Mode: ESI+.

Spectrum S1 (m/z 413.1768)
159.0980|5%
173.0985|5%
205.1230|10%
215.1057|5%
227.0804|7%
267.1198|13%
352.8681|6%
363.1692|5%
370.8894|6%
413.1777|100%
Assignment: Ion formula probably C20H29O9+. A better scan would help confirm this. RT 3.8 min.

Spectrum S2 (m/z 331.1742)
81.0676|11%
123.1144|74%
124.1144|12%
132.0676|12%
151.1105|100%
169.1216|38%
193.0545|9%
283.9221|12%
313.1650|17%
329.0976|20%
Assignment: C16H27O7+; most likely C16H26O7 as [M+H]+. No structure assigned. Estimated probability 0.80. RT 3.9 min.
Peak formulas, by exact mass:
- 123.1144 C9H15+
- 151.1105 C10H15O+
- 169.1216 C10H17O2+
Chance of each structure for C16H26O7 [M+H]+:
- Picrocrocin, CC1=C(C=O)C(C)(C)CC(OC2OC(CO)C(O)C(O)C2O)C1: 0.11
- Schizonepetoside C, CC(COC1OC(CO)C(O)C(O)C1O)=C1CCC(C)CC1=O: 0.08
- CC1=CC(=O)CC(C)(C)C1COCC1OC(O)C(O)C(O)C1O: 0.07
- something else: 0.74

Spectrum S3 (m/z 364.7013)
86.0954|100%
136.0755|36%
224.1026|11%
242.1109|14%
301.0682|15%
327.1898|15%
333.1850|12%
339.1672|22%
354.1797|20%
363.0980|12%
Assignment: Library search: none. No formula scored well. Small ions: 136.0755 C8H10NO+, 86.0954 C5H12N+. RT 3.9 min.

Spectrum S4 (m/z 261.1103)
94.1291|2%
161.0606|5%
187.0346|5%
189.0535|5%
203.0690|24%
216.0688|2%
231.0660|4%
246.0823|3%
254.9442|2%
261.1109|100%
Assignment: Composition C15H17O4+; not identified further. A better scan would help confirm this. Estimated probability 0.94. RT 4.0 min.
Peak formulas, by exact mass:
- 189.0535 C11H9O3+ loss of C4H8O
- 203.0690 C12H11O3+ loss of C3H6O
- 261.1109 precursor

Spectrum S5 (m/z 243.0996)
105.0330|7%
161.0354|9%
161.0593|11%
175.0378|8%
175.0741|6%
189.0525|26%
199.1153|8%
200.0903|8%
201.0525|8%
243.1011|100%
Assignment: Composition C15H15O3+; not identified further. A better scan would help confirm this. Estimated probability 0.95. RT 4.0 min.
Peak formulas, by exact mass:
- 105.0330 C7H5O+
- 161.0593 C10H9O2+ loss of C5H6O
- 175.0378 C10H7O3+ loss of C5H8
- 175.0741 C11H11O2+ loss of C4H4O
- 189.0525 C11H9O3+ loss of C4H6
- 201.0525 C12H9O3+ loss of C3H6
- 243.1011 precursor

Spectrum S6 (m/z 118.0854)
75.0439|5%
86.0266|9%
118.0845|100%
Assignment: Composition C5H12NO2+; not identified further. A better scan would help confirm this. RT 4.0 min.

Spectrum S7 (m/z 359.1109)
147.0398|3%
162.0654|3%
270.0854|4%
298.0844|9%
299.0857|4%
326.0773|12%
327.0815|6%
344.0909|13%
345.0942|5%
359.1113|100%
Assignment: Ion formula probably C19H19O7+. RT 4.1 min.

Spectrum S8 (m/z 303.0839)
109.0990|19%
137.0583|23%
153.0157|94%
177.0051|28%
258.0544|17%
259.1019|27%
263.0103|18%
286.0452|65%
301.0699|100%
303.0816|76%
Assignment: Composition C16H15O6+; not identified further. A better scan would help confirm this. RT 4.1 min.

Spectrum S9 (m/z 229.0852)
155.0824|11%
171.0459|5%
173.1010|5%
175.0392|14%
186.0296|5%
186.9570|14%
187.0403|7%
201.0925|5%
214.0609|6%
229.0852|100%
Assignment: Ion formula probably C14H13O3+. RT 4.2 min.

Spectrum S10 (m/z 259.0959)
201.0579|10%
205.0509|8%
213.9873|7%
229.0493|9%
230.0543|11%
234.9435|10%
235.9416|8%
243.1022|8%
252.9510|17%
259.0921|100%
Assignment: Ion formula probably C15H15O4+. RT 4.2 min.

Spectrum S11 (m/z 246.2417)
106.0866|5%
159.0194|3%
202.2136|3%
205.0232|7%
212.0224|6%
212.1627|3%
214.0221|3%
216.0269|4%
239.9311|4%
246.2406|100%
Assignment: Composition C14H32NO2+; not identified further. A better scan would help confirm this. RT 4.2 min.

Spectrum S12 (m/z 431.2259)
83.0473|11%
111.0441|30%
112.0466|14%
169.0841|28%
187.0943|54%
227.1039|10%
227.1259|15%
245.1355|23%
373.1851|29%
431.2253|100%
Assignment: Ion formula probably C21H35O9+. A better scan would help confirm this. RT 4.2 min.

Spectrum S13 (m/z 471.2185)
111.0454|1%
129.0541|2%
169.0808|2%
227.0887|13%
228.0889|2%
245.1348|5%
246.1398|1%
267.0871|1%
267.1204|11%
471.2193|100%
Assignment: Ion formula probably C21H36NaO10+. Estimated probability 0.68. RT 4.2 min.
Peak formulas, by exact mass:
- 129.0541 C6H9O3+
- 169.0808 C7H14NaO3+
- 471.2193 precursor
Chance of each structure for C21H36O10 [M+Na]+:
- CC(O)COC(=O)CCCCC(=O)OCC(C)OC(=O)CCCCC(=O)OCC(C)O (in silico): 0.08
- CC(COC(=O)CCCCC(=O)OCCCO)OC(=O)CCCCC(=O)OCCCO (in silico): 0.04
- something else: 0.88

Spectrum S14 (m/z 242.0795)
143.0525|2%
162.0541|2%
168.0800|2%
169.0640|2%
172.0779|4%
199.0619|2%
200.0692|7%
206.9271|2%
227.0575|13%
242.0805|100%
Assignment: Composition C14H12NO3+; not identified further. A better scan would help confirm this. Estimated probability 0.93. RT 4.2 min.
Peak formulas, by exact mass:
- 162.0541 C9H8NO2+ loss of C5H4O
- 168.0800 C12H10N+ loss of C2H2O3
- 169.0640 C12H9O+ loss of C2H3NO2
- 200.0692 C12H10NO2+ loss of C2H2O
- 242.0805 precursor

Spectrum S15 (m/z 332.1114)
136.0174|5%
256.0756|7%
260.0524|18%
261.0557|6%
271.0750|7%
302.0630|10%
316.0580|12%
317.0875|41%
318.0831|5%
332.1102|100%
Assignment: C17H18NO6+; most likely C17H17NO6 as [M+H]+. No structure assigned. A better scan would help confirm this. Estimated probability 0.79. RT 4.3 min.
Peak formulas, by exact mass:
- 260.0524 C13H10NO5+ loss of C4H8O
- 302.0630 C15H12NO6+ loss of C2H6
- 332.1102 precursor
Chance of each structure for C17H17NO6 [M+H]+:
- Atalafoline, COc1ccc2c(=O)c3c(O)c(OC)c(O)cc3n(C)c2c1OC: 0.08
- 1,6-dihydroxy-3,4,5-trimethoxy-10-methylacridin-9-one, COc1cc(O)c2c(=O)c3ccc(O)c(OC)c3n(C)c2c1OC: 0.07
- Citibrasine, COc1c(OC)c(OC)c2c(c1O)c(=O)c1cccc(O)c1n2C: 0.05
- something else: 0.80

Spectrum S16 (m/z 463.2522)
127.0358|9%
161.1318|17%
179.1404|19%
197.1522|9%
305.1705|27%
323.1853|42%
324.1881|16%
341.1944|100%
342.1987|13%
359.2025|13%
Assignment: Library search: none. Candidate ion formulas, none certain: C20H40NaO10+ (91% of fragment height). Small ions: 161.1318 C12H17+. RT 4.4 min.

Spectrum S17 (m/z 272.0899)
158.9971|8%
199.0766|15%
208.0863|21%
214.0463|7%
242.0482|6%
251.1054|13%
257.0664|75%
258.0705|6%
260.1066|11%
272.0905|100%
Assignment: Ion formula probably C15H14NO4+. A better scan would help confirm this. Estimated probability 0.82. RT 4.4 min.
Peak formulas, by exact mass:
- 214.0463 C12H8NO3+ loss of C3H6O
- 272.0905 precursor

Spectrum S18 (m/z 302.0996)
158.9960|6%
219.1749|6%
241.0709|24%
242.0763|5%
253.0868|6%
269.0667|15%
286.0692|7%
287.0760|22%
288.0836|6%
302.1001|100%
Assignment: Composition C16H16NO5+; not identified further. A better scan would help confirm this. Estimated probability 0.95. RT 4.4 min.
Peak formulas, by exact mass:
- 286.0692 C15H12NO5+ loss of CH4
- 288.0836 C15H14NO5+ loss of CH2
- 302.1001 precursor

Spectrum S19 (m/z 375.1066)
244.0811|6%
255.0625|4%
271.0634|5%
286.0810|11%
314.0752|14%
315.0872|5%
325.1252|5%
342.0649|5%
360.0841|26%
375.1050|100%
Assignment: C19H19O8+; most likely C19H18O8 as [M+H]+. No structure assigned. Class: Flavonoids. Estimated probability 0.85. RT 4.4 min.
Peak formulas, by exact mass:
- 255.0625 C15H11O4+
- 375.1050 precursor

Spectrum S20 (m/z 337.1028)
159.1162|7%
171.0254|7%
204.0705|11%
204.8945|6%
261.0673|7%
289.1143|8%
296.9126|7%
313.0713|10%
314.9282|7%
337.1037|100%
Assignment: Ion formula probably C18H18NaO5+. Another ion of the same compound would help confirm this. RT 4.4 min.

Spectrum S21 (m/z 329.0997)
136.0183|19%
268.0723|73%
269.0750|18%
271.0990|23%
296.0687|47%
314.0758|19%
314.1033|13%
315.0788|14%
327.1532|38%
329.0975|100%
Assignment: Ion formula probably C18H17O6+. A better scan would help confirm this. RT 4.4 min.

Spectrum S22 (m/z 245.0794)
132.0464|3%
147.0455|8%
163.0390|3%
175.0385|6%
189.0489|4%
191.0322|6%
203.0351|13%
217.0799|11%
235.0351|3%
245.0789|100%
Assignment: Ion formula probably C14H13O4+. A better scan would help confirm this. RT 4.6 min.

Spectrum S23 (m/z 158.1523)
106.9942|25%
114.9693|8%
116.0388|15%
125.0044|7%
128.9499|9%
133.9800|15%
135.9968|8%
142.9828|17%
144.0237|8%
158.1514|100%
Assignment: Ion formula probably C9H20NO+. A better scan would help confirm this. RT 4.6 min.

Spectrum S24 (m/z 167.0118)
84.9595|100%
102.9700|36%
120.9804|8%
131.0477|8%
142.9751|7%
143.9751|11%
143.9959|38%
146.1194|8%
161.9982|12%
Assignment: Likely inorganic or metal-containing ion. Estimated probability 0.80. RT 4.6 min.

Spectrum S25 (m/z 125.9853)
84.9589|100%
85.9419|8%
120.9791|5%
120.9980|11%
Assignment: Likely calcium adduct ion: CaC3H4NO2+. A better scan would help confirm this. Estimated probability 0.84. RT 4.6 min.

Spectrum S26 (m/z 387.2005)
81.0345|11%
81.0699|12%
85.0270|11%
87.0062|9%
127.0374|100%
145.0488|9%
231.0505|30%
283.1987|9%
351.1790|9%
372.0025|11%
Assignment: Ion formula probably C19H31O8+. Estimated probability 0.57. RT 4.6 min.
Peak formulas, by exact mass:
- 81.0699 C6H9+
- 85.0270 C4H5O2+
- 87.0062 C3H3O3+
- 127.0374 C6H7O3+
- 145.0488 C6H9O4+
- 351.1790 C19H27O6+ loss of 2 H2O

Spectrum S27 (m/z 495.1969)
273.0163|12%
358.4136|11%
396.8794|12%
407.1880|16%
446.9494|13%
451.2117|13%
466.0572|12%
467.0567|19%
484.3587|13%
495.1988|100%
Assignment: Ion formula probably C26H32NaO8+. Another ion of the same compound would help confirm this. RT 4.7 min.

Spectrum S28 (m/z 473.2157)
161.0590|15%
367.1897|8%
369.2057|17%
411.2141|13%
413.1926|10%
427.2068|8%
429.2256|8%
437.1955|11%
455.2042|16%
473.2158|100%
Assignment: Ion formula probably C26H33O8+. Estimated probability 0.87. RT 4.7 min.
Peak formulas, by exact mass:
- 161.0590 C10H9O2+
- 367.1897 C23H27O4+
- 369.2057 C23H29O4+
- 411.2141 C25H31O5+ loss of CH2O3
- 413.1926 C24H29O6+ loss of C2H4O2
- 427.2068 C25H31O6+ loss of CH2O2
- 429.2256 C25H33O6+ loss of CO2
- 437.1955 C26H29O6+ loss of 2 H2O
- 455.2042 C26H31O7+ loss of H2O
- 473.2158 precursor
Chance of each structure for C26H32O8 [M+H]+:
- CC1(C)OC2CC(=O)OCC23C1CC(O)C1(C)C3CCC2(C)C(c3ccoc3)OC(=O)C3OC321: 0.20
- Obacunoic acid, CC(C)(O)C1CC(=O)C2(C)C(CCC3(C)C(c4ccoc4)OC(=O)C4OC432)C1(C)C=CC(=O)O: 0.14
- Isoobacunoic acid, CC1(C)OC(CC(=O)O)C2(C)C1CC(=O)C1(C)C2CCC2(C)C(c3ccoc3)OC(=O)C3OC321: 0.06
- something else: 0.60

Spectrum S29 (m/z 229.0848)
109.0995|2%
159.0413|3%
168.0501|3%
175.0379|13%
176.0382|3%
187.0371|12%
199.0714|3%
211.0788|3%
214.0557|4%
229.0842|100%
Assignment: Ion formula probably C14H13O3+. RT 4.7 min.

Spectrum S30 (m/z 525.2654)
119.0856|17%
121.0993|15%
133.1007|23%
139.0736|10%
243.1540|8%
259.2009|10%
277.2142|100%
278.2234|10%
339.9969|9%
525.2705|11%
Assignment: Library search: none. No formula scored well. Small ions: 133.1007 C10H13+, 119.0856 C9H11+. RT 4.7 min.

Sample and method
Sample origin: Citrus sinensis
Acquired on: maXis 4G
Preparation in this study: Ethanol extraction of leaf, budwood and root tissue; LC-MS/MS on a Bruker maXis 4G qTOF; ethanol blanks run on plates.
Health: Sick
Extract: ethanol
Material: Roots
Genotype: rootstock Sour Orange
Strain: Parson Brown scion
Disease rating: 3.5
Setting: orchard grove
Title: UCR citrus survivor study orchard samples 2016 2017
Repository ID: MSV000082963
